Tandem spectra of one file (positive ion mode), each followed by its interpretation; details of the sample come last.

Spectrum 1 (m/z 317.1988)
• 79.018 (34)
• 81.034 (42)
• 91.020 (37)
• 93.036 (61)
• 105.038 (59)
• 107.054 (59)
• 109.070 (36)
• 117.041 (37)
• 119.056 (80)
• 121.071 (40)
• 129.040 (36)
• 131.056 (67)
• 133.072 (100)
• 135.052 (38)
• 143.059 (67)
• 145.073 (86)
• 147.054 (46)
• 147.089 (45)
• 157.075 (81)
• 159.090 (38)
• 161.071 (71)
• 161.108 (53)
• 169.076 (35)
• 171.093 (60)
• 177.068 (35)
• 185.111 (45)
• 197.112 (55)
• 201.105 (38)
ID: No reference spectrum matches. No confident formula. Fragments with one fitting formula: 169.076 C11H9N2+, 161.108 C10H13N2+, 81.034 C5H5O+, 79.018 C5H3O+. Elutes at 4.4 min.

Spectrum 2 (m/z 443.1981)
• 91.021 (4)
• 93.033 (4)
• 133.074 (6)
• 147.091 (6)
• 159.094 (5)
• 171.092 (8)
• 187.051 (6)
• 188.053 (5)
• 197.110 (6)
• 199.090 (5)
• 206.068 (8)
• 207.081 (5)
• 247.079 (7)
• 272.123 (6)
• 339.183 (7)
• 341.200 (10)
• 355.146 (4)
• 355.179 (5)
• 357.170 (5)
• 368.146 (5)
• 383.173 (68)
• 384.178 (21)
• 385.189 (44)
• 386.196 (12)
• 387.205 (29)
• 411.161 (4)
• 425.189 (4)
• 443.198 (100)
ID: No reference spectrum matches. No confident formula. Fragments with one fitting formula: 171.092 C11H11N2+, 93.033 C6H5O+. Elutes at 4.4 min.

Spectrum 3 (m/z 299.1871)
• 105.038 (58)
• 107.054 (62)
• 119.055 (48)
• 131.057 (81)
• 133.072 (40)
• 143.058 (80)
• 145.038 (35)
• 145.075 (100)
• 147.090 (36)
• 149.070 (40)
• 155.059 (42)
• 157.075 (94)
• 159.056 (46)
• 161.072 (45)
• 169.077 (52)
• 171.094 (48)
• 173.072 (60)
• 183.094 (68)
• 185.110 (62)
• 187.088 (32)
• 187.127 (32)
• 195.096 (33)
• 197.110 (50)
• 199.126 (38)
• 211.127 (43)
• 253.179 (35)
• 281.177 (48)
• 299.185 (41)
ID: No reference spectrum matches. No confident formula. Losses from the precursor: H2O to 281.177. Fragments with one fitting formula: 169.077 C11H9N2+. Elutes at 4.5 min.

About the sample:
Source: Sarcophyton glaucum
MS platform: maXis
Preparation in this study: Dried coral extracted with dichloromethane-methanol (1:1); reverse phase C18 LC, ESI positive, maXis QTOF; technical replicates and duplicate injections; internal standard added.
Sample: strain: S. glaucum clade F; method: C18 reverse phase, ESI positive, maXis; extract: dichloromethane-methanol (1:1); latitude and longitude as deposited: 6.98 N, 134.22 E; setting: Peleliu; material: soft coral crude extract
Data set: Sarcophyton coral samples from Palau
